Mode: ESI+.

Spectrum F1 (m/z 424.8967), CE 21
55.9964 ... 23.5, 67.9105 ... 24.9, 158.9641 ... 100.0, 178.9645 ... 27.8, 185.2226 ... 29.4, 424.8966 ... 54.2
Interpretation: Reads as inorganic or metal-containing ion. The spectrum may be mixed. tR 4.1 min.

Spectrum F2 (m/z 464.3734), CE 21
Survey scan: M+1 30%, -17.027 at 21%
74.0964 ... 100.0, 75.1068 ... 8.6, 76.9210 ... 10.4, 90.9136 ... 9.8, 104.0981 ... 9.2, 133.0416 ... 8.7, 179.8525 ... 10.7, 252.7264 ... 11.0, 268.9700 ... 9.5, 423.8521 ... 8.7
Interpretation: Best ion formula, uncertain: C28H50NO4+. tR 4.1 min.
Annotated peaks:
  74.0964 C4H12N+

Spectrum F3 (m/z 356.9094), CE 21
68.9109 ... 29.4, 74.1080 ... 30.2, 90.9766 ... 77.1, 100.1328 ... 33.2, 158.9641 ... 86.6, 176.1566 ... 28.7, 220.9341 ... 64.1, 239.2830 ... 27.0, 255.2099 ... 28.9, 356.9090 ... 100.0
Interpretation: Reads as inorganic or metal-containing ion. tR 4.1 min.

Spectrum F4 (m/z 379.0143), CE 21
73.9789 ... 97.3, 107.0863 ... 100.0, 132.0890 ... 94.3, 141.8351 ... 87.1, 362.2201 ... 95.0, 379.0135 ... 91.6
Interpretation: Reads as inorganic or metal-containing ion. A better scan would help confirm this. tR 4.1 min.

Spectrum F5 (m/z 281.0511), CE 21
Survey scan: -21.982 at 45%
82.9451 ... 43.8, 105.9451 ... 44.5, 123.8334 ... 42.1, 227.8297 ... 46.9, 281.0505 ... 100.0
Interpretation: Reads as inorganic or metal-containing ion. tR 4.1 min.

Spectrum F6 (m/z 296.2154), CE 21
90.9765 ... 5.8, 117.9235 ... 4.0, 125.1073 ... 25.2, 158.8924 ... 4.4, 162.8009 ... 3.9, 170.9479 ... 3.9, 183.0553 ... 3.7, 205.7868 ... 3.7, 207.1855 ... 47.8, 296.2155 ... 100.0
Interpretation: Candidate ion formulas, none certain: C16H30N3S+, score 0.35. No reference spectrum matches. tR 4.1 min.

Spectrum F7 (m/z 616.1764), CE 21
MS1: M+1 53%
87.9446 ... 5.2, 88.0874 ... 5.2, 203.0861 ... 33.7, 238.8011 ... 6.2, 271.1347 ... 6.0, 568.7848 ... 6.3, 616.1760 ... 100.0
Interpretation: Candidate ion formulas, none certain: C35H29F3NO4S+, score 0.10. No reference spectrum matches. tR 4.1 min.

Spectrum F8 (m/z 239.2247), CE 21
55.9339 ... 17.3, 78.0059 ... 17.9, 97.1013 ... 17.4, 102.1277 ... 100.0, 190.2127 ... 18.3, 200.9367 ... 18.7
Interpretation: Formula: undetermined. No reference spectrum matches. The spectrum may be mixed. tR 4.1 min.

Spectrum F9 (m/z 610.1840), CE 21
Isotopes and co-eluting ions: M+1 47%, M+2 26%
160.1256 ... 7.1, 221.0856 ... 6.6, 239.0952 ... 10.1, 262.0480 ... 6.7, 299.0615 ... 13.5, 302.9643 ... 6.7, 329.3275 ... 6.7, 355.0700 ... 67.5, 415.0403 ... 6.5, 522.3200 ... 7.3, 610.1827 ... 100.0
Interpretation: Reads as siloxane background ion. tR 4.1 min.

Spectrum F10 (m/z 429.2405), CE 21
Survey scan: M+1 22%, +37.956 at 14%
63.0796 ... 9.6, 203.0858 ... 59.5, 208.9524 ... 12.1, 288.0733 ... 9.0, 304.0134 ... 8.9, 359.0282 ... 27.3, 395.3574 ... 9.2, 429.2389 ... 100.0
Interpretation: Reads as siloxane background ion. A better scan would help confirm this. tR 4.1 min.

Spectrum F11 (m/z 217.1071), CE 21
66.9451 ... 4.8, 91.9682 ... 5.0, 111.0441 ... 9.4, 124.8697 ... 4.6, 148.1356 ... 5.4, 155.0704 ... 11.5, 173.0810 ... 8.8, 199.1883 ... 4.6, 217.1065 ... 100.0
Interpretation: Best ion formula, uncertain: C10H17O5+. A better scan would help confirm this. tR 4.1 min.
Annotated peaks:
  217.1065 C10H17O5+ (precursor)
  173.0810 C8H13O4+ (C2H4O lost)
  155.0704 C8H11O3+ (C2H6O2 lost)
  111.0441 C6H7O2+
Chance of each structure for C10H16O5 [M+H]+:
  Lactone G (AA-DEG), O=C1CCCCC(=O)OCCOCCO1: 10%
  CC1OC2OC(C)C3OC(C)OC3C2O1: 4%
  something else: 86%

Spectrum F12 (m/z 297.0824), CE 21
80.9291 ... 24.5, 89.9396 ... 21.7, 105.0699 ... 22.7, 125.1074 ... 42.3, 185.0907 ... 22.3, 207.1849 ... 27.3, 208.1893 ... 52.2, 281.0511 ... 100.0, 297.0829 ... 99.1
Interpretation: Reads as siloxane background ion. A better scan would help confirm this. tR 4.1 min.

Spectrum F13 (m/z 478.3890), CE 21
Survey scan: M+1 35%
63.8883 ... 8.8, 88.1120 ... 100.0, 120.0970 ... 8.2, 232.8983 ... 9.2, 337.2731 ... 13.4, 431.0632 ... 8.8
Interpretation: Best ion formula, uncertain: C29H52NO4+. Likely class: Steroids and steroid derivatives. tR 4.1 min.
Annotated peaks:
  337.2731 C21H37O3+
  88.1120 C5H14N+

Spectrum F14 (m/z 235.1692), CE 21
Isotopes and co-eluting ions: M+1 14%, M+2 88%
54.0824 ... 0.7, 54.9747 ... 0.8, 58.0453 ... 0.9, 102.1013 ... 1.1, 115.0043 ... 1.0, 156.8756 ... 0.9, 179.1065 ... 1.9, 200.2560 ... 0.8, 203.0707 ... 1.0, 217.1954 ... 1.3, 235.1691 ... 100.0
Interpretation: Best ion formula, uncertain: C15H23O2+. tR 4.1 min.

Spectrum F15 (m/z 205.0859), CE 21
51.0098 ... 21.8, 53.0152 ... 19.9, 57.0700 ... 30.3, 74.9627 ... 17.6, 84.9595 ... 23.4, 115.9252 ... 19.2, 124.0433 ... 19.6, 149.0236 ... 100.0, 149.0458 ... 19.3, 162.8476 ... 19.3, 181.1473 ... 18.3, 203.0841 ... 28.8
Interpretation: Best ion formula, uncertain: C12H13O3+. tR 4.1 min.

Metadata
Organism or sample type: Homo sapiens; human cytomegalovirus
MS platform: Thermo Orbitrap Exploris 240
Study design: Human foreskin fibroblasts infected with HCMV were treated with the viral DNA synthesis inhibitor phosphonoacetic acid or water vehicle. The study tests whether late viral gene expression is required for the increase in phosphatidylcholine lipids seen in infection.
Sample: method: positive mode, reversed phase C18; treatment: HCMV infection with phosphonoacetic acid; dose: 100 ug/mL; material: cultured primary fibroblast cells; time: 72 hours post infection; strain: primary human foreskin fibroblasts (HFF)
Title: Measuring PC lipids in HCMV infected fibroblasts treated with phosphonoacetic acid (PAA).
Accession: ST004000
